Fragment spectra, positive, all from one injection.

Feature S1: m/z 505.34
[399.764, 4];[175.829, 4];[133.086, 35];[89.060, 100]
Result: C22H50NO11+; most likely C22H46O11 as [M+NH4]+. No structure assigned. The selected precursor is its M+1 isotope peak. Estimated probability 0.83. Eluted at 1.8 min.

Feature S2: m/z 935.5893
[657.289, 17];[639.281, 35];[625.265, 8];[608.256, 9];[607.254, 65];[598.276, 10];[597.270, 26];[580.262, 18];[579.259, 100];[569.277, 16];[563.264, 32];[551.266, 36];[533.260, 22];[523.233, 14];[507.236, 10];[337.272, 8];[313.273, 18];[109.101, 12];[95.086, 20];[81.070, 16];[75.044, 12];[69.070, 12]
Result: Low-mass fragments fit 109.101 C8H13+, 95.086 C7H11+, 81.070 C6H9+, 75.044 C3H7O2+, 69.070 C5H9+. No formula scored well. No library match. Eluted at 0.8 min.

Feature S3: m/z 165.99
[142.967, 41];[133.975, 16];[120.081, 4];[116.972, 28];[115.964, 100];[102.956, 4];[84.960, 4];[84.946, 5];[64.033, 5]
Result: Reads as inorganic or metal-containing ion. Estimated probability 0.80. Eluted at 4.4 min.

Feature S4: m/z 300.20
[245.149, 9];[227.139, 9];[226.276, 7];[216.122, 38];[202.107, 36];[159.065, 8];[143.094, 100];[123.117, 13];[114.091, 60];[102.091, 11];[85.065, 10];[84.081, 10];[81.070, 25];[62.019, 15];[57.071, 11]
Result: Low-mass fragments fit 123.117 C9H15+, 114.091 C6H12NO+, 102.091 C5H12NO+, 85.065 C5H9O+, 84.081 C5H10N+, 81.070 C6H9+. No formula scored well. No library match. Eluted at 1.6 min.

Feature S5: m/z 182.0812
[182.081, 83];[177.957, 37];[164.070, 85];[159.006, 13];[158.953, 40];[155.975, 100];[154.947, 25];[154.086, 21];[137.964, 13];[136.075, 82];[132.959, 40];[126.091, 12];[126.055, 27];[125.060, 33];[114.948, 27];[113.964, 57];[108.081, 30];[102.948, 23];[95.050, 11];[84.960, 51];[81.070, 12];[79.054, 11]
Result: Low-mass fragments fit 154.086 C8H12NO2+, 126.091 C7H12NO+, 126.055 C6H8NO2+, 125.060 C7H9O2+, 108.081 C7H10N+, 95.050 C6H7O+, 81.070 C6H9+, 79.054 C6H7+. No formula scored well. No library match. Eluted at 1.5 min.

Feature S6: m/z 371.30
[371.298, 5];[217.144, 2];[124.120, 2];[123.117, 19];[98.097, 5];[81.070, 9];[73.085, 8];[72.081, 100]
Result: Low-mass fragments fit 123.117 C9H15+, 81.070 C6H9+, 72.081 C4H10N+. No formula scored well. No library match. Eluted at 3.6 min.

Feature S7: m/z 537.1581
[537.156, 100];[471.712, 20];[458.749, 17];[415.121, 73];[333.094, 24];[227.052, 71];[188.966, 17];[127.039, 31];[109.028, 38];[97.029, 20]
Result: Low-mass fragments fit 127.039 C6H7O3+, 109.028 C6H5O2+, 97.029 C5H5O2+. No formula scored well. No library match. Eluted at 3.2 min.

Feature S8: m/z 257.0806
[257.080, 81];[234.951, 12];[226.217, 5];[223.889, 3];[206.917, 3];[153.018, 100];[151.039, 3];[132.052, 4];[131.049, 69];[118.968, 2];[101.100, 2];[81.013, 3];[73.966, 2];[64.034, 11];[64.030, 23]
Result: No formula scored well. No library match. Eluted at 4.2 min.

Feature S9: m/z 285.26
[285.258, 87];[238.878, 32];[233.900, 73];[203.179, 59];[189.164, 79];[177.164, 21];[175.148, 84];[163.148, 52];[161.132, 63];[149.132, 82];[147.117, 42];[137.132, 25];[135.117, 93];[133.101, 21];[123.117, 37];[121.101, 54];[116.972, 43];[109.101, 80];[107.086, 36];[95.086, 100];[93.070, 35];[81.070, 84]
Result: Low-mass fragments fit 147.117 C11H15+, 81.070 C6H9+. No formula scored well. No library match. Eluted at 5.4 min.

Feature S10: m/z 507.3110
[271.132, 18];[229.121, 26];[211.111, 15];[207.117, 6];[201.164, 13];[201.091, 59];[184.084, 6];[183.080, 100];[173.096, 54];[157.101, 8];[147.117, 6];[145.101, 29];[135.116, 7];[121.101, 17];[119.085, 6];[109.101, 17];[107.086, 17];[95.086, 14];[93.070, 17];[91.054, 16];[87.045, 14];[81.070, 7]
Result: Low-mass fragments fit 147.117 C11H15+, 145.101 C11H13+, 135.116 C10H15+, 119.085 C9H11+, 109.101 C8H13+, 107.086 C8H11+, 95.086 C7H11+, 93.070 C7H9+, 91.054 C7H7+, 87.045 C4H7O2+, 81.070 C6H9+. Often a marker: 91.054 (benzyl or tropylium); isomers are possible. No formula scored well. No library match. Eluted at 6.3 min.

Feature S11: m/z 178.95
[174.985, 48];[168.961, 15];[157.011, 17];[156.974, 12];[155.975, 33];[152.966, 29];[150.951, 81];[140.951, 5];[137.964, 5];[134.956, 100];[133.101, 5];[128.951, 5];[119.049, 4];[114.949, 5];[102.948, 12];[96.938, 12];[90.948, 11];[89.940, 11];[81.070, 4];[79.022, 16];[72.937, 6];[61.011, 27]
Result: Reads as inorganic or metal-containing ion. Estimated probability 0.80. Eluted at 2.8 min.

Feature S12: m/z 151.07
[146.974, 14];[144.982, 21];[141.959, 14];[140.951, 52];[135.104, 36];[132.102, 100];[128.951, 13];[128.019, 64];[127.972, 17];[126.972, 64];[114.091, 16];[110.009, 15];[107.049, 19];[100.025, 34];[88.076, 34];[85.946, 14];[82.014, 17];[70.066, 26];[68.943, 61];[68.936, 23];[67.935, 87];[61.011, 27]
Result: Low-mass fragments fit 88.076 C4H10NO+. No formula scored well. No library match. Eluted at 4.5 min.

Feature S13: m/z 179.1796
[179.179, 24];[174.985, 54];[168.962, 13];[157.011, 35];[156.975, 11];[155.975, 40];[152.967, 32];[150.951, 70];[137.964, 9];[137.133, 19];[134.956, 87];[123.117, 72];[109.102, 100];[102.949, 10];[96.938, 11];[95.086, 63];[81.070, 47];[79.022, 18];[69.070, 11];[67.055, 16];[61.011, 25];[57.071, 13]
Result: Low-mass fragments fit 137.133 C10H17+, 123.117 C9H15+, 109.102 C8H13+, 95.086 C7H11+, 81.070 C6H9+, 69.070 C5H9+, 67.055 C5H7+. No formula scored well. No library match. Eluted at 2.7 min.

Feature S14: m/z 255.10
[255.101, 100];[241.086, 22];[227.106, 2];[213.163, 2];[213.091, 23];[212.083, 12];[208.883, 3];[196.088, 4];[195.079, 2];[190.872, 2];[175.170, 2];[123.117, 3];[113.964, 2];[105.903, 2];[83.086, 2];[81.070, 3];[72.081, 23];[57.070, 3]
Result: Low-mass fragments fit 83.086 C6H11+, 81.070 C6H9+, 72.081 C4H10N+, 57.070 C4H9+. No formula scored well. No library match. Eluted at 4.4 min.

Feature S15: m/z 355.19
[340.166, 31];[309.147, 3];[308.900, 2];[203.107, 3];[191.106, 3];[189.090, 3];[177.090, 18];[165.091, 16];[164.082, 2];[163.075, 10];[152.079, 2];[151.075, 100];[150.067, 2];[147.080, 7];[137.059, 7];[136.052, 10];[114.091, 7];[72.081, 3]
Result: Low-mass fragments fit 147.080 C10H11O+, 114.091 C6H12NO+. No formula scored well. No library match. Eluted at 2.8 min.

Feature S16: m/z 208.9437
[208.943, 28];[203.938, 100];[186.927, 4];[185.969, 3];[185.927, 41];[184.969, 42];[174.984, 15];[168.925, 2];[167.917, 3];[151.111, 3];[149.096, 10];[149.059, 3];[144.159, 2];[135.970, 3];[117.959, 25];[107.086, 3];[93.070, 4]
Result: Reads as inorganic or metal-containing ion. Estimated probability 0.80. Eluted at 4.0 min.

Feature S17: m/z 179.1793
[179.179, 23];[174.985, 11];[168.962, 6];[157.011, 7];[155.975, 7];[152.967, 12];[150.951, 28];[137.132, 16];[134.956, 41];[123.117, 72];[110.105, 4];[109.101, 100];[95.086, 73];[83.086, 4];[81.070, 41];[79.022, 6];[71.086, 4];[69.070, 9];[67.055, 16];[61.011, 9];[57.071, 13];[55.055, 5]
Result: Low-mass fragments fit 137.132 C10H17+, 123.117 C9H15+, 109.101 C8H13+, 95.086 C7H11+, 81.070 C6H9+, 69.070 C5H9+, 67.055 C5H7+. No formula scored well. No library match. Eluted at 2.2 min.

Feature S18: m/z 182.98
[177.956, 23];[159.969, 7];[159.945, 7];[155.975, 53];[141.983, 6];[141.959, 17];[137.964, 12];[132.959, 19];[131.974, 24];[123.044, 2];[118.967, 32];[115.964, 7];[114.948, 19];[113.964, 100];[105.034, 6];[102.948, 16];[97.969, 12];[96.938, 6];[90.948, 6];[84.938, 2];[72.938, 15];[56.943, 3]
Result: Reads as inorganic or metal-containing ion. Estimated probability 0.80. Eluted at 5.0 min.

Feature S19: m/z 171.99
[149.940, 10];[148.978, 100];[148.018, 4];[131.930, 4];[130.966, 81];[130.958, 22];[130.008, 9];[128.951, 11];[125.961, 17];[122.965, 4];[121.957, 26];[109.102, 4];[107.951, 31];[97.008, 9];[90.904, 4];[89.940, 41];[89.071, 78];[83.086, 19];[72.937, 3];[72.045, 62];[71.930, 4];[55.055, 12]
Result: Reads as inorganic or metal-containing ion. Estimated probability 0.80. Eluted at 5.4 min.

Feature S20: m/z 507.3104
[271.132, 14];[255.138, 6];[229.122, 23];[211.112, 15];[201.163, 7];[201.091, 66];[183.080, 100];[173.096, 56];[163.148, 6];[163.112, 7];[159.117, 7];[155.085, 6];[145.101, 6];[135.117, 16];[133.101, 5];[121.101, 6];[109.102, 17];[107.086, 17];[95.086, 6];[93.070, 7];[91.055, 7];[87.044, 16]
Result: Low-mass fragments fit 163.148 C12H19+, 163.112 C11H15O+, 159.117 C12H15+, 155.085 C12H11+, 145.101 C11H13+, 135.117 C10H15+, 133.101 C10H13+, 109.102 C8H13+, 107.086 C8H11+, 95.086 C7H11+, 93.070 C7H9+, 91.055 C7H7+, 87.044 C4H7O2+. No formula scored well. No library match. Eluted at 5.8 min.

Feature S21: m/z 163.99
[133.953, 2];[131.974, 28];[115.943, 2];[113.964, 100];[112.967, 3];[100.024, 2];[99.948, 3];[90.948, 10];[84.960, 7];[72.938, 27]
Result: Reads as inorganic or metal-containing ion. Estimated probability 0.80. Eluted at 6.2 min.

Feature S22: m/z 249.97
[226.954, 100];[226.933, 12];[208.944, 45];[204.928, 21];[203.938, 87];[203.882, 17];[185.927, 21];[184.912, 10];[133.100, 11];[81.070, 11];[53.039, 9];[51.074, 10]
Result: Reads as inorganic or metal-containing ion. Estimated probability 0.80. Eluted at 4.0 min.

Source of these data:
Organism or sample type: Euphorbiaceae
MS platform: Q-Exactive Plus
Preparation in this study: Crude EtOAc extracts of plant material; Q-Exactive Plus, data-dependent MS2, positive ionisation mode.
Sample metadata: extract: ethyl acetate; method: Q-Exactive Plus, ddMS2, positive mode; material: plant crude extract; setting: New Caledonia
Title: New Caledonian Euphorbiaceae part1
Tags: euphorbiaceae, new-caledonia
